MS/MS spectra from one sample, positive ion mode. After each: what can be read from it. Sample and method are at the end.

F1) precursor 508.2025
120.0807 (87) <C8H10N+> | 121.0841 (8) | 131.0494 (3) | 149.0596 (6) <C9H9O2+> | 166.0861 (100) <C9H12NO2+> | 167.0886 (12)
Best ion formula, uncertain: C21H34NO13+. Another ion of the same compound would help confirm this. Retention 0.5 min.

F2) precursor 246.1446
85.0388 (4) <C3H5N2O+> | 86.0969 (17) <C5H12N+> | 87.0558 (10) <C3H7N2O+> | 98.0238 (11) <C4H4NO2+> | 110.0239 (52) <C5H4NO2+> | 113.1073 (58) <C6H13N2+> | 114.1101 (5) | 124.0391 (20) <C6H6NO2+> | 141.1031 (100) <C7H13N2O+> | 142.1028 (9) | 155.1185 (5) <C8H15N2O+> | 166.0865 (43) <C9H12NO2+> | 187.1084 (9) <C8H15N2O3+> | 212.0917 (7)
Tentatively Asn-Leu, CC(C)CC(NC(=O)C(N)CC(N)=O)C(=O)O or a related isomer (C10H19N3O4, [M+H]+). Class: Carboxylic acids and derivatives. Retention 0.6 min.
Structure candidates for C10H19N3O4 [M+H]+, most likely first: Asn-Leu, CC(C)CC(NC(=O)C(N)CC(N)=O)C(=O)O (0.65); Asparaginyl-Isoleucine, CCC(C)C(NC(=O)C(N)CC(N)=O)C(=O)O (0.04); something else (0.31)

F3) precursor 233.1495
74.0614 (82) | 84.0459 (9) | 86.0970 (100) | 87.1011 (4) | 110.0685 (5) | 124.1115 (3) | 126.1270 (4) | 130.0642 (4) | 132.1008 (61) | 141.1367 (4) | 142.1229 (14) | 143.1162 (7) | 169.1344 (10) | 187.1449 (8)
Composition C10H21N2O4+; not identified further. A better scan would help confirm this. Retention 0.7 min.

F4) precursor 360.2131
72.0821 (21) | 73.0861 (3) | 86.0969 (100) <C5H12N+> | 87.1006 (3) | 102.0559 (4) | 130.0501 (11) <C5H8NO3+> | 132.1021 (4) | 148.0606 (48) <C5H10NO4+> | 159.1133 (6) <C7H15N2O2+> | 185.1652 (83) <C10H21N2O+> | 186.1664 (9) | 213.1606 (10) <C11H21N2O2+> | 247.1288 (20) <C10H19N2O5+> | 261.1447 (14) <C11H21N2O5+>
Tentatively Ile-Val-Glu, CCC(C)C(N)C(=O)NC(C(=O)NC(CCC(=O)O)C(=O)O)C(C)C or a related isomer (C16H29N3O6, [M+H]+). Class: Polypeptides. Retention 0.7 min.
Structure candidates for C16H29N3O6 [M+H]+, most likely first: Leu-Val-Glu, CC(C)CC(N)C(=O)NC(C(=O)NC(CCC(=O)O)C(=O)O)C(C)C (0.18); Ile-Val-Glu, CCC(C)C(N)C(=O)NC(C(=O)NC(CCC(=O)O)C(=O)O)C(C)C (0.09); Val-Leu-Glu, CC(C)CC(NC(=O)C(N)C(C)C)C(=O)NC(CCC(=O)O)C(=O)O (0.04); something else (0.69)

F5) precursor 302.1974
81.0707 (11) <C6H9+> | 84.0816 (6) <C5H10N+> | 86.0965 (17) <C5H12N+> | 95.0856 (4) | 102.0916 (100) <C5H12NO+> | 103.0956 (5) | 116.0700 (4) <C5H10NO2+> | 123.1170 (42) <C9H15+> | 124.1201 (4) | 128.1074 (11) <C7H14NO+> | 159.1142 (6) | 185.1637 (10) | 203.1373 (5) | 302.1950 (27) <precursor>
[M+H]+ of C15H27NO5; best candidate, uncertain: CC1(C)CC(OC(=O)CCC(=O)O)CC(C)(C)N1CCO. Retention 0.9 min.
Structure candidates for C15H27NO5 [M+H]+, most likely first: CC1(C)CC(OC(=O)CCC(=O)O)CC(C)(C)N1CCO (0.63); CC1(C)CC(O)CC(C)(C)N1CCOC(=O)CCC(=O)O (0.05); CCON1C(C)(C)CC(OC(=O)CCC(=O)O)CC1(C)C (0.04); CC(O)N1C(C)(C)CC(OC(=O)CCC(=O)O)CC1(C)C (0.03); something else (0.25)

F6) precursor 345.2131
72.0817 (19) <C4H10N+> | 84.0456 (18) | 86.0972 (22) <C5H12N+> | 116.0712 (20) <C5H10NO2+> | 126.0526 (20) | 129.1021 (21) <C6H13N2O+> | 138.0906 (34) <C8H12NO+> | 155.1196 (24) | 171.0758 (21) <C7H11N2O3+> | 182.1289 (70) <C9H16N3O+> | 183.1129 (100) <C9H15N2O2+> | 189.0870 (47) <C7H13N2O4+> | 200.1379 (37) | 231.0975 (74) <C9H15N2O5+>
Tentatively Gln-Val-Val, CC(C)C(NC(=O)C(NC(=O)C(N)CCC(N)=O)C(C)C)C(=O)O or a related isomer (C15H28N4O5, [M+H]+). Retention 0.9 min.
Structure candidates for C15H28N4O5 [M+H]+, most likely first: Gln-Val-Val, CC(C)C(NC(=O)C(NC(=O)C(N)CCC(N)=O)C(C)C)C(=O)O (0.39); something else (0.61)

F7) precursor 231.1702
69.0709 (4) <C5H9+> | 70.0684 (14) | 72.0816 (52) <C4H10N+> | 86.0975 (100) | 87.1000 (5) | 116.0712 (77) <C5H10NO2+> | 117.0734 (4) | 132.1009 (12) | 170.0596 (4)
Ion C11H23N2O3+, likely [M+H]+ of C11H22N2O3; structure open. Class: Carboxylic acids and derivatives. A better scan would help confirm this. Retention 0.9 min.

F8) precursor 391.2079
84.0448 (5) <C4H6NO+> | 116.0168 (32) | 127.0575 (10) | 129.0666 (5) <C5H9N2O2+> | 130.0507 (6) <C5H8NO3+> | 144.0112 (32) | 145.0676 (26) | 162.0220 (100) | 212.1284 (5) <C11H18NO3+> | 230.1380 (39) <C11H20NO4+> | 248.0943 (19) | 307.1641 (10) <C16H23N2O4+> | 319.1318 (10) | 355.1852 (9) <C17H27N2O6+>
Ion C17H31N2O8+, likely [M+H]+ of C17H30N2O8; structure open. Class: Carboxylic acids and derivatives. A better scan would help confirm this. Retention 1.1 min.
Structure candidates for C17H30N2O8 [M+H]+, most likely first: CC(C)CC(NCC(=O)C(O)C(O)C(O)CO)C(=O)N1CCCC1C(=O)O (in silico) (0.14); something else (0.86)

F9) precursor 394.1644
84.0450 (4) <C4H6NO+> | 116.0164 (27) <C4H6NOS+> | 127.0575 (10) <C7H11S+> | 129.0658 (4) | 130.0506 (6) <C5H8NO3+> | 142.0323 (4) | 144.0109 (31) <C5H6NO2S+> | 145.0677 (28) <C7H13OS+> | 162.0218 (100) <C5H8NO3S+> | 163.0240 (5) | 230.1382 (9) <C11H20NO4+> | 248.0943 (24) <C10H18NO4S+> | 265.1223 (4) <C10H21N2O4S+> | 319.1320 (11) <C13H23N2O5S+>
Tentatively CCCC(O)CSCC(NC(=O)CCC(N)C(=O)O)C(=O)NCC(=O)O or a related isomer (C15H27N3O7S, [M+H]+). Class: Carboxylic acids and derivatives. Retention 1.1 min.
Structure candidates for C15H27N3O7S [M+H]+, most likely first: NC(CCC(=O)NC(CSCCCCCO)C(=O)NCC(=O)O)C(=O)O (0.09); CC(C)(CCO)SCC(NC(=O)CCC(N)C(=O)O)C(=O)NCC(=O)O (0.09); CCCC(O)CSCC(NC(=O)CCC(N)C(=O)O)C(=O)NCC(=O)O (0.05); something else (0.77)

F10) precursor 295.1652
84.0460 (3) | 86.0979 (2) | 91.0555 (11) | 119.0491 (18) <C8H7O+> | 120.0806 (22) <C8H10N+> | 136.0758 (100) <C8H10NO+> | 137.0792 (7) | 146.0591 (3) | 147.0631 (5) | 166.0864 (3) | 186.0901 (4) | 188.0707 (4) | 189.0739 (9)
[M+H]+ of C15H22N2O4; probably H-Tyr-Leu-OH, CC(C)CC(NC(=O)C(N)Cc1ccc(O)cc1)C(=O)O or a near isomer. Class: Carboxylic acids and derivatives. A better scan would help confirm this. Retention 1.5 min.
Structure candidates for C15H22N2O4 [M+H]+, most likely first: H-Tyr-Leu-OH, CC(C)CC(NC(=O)C(N)Cc1ccc(O)cc1)C(=O)O (0.36); H-Tyr-Ile-OH, CCC(C)C(NC(=O)C(N)Cc1ccc(O)cc1)C(=O)O (0.08); something else (0.56)

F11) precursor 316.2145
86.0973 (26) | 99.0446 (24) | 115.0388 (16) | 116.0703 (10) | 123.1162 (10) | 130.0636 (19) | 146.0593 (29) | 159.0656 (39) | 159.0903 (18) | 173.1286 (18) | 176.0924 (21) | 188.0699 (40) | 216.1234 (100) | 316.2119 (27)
Low-mass fragments fit 123.1162 C9H15+, 116.0703 C5H10NO2+, 115.0388 C5H7O3+, 99.0446 C5H7O2+. Retention 1.6 min.

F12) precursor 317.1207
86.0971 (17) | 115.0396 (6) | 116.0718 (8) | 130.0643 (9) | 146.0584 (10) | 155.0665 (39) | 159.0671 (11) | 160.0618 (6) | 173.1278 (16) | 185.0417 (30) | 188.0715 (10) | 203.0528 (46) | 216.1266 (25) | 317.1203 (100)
Low-mass fragments fit 115.0396 C5H7O3+, 86.0971 C5H12N+. Often a marker: 86.0971 (leucine or isoleucine immonium); isomers are possible. Retention 1.7 min.

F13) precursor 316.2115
72.0821 (8) | 81.0710 (6) | 84.0815 (8) <C5H10N+> | 102.0917 (100) <C5H12NO+> | 103.0931 (7) | 114.0909 (12) <C6H12NO+> | 115.0385 (12) <C5H7O3+> | 123.1159 (40) <C9H15+> | 128.1072 (12) <C7H14NO+> | 137.0607 (5) <C8H9O2+> | 159.1125 (65) | 160.1102 (4) | 184.1675 (3) | 316.2123 (26) <precursor>
Ion C16H30NO5+, likely [M+H]+ of C16H29NO5; structure open. A better scan would help confirm this. Retention 2.6 min.
Structure candidates for C16H29NO5 [M+H]+, most likely first: COC(=O)CCC(=O)OCCN1C(C)(C)CC(O)CC1(C)C (0.17); COC(=O)CCC(=O)OC1CC(C)(C)N(CCO)C(C)(C)C1 (in silico) (0.04); something else (0.79)

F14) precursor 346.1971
72.0795 (11) | 86.0998 (8) | 127.0869 (16) <C6H11N2O+> | 128.0700 (10) <C6H10NO2+> | 129.1028 (18) <C6H13N2O+> | 132.1041 (7) | 142.0856 (42) <C7H12NO2+> | 156.0761 (14) <C6H10N3O2+> | 169.1004 (7) <C13H13+> | 170.0785 (7) | 187.1079 (100) <C8H15N2O3+> | 188.0684 (6) | 188.1090 (11) | 339.2016 (6)
Tentatively Asp-Val-Leu, CC(C)CC(NC(=O)C(NC(=O)C(N)CC(=O)O)C(C)C)C(=O)O or a related isomer (C15H27N3O6, [M+H]+). Class: Polypeptides. Retention 2.9 min.
Structure candidates for C15H27N3O6 [M+H]+, most likely first: Asp-Val-Leu, CC(C)CC(NC(=O)C(NC(=O)C(N)CC(=O)O)C(C)C)C(=O)O (0.17); Asp-Val-Ile, CCC(C)C(NC(=O)C(NC(=O)C(N)CC(=O)O)C(C)C)C(=O)O (0.08); something else (0.75)

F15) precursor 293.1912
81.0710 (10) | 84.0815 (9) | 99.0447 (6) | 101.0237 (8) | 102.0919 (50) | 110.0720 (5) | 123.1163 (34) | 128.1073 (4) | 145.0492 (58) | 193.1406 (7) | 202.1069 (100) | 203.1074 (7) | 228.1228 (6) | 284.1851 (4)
Low-mass fragments fit 123.1163 C9H15+, 102.0919 C5H12NO+, 84.0815 C5H10N+. Retention 3.2 min.

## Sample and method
Source given for the study: food metagenome
Acquired on: maXis
Method: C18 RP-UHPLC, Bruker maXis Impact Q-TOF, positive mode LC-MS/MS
Extract: ethanol
Material: food and beverage
Project: Global Foodomics dataset 3500
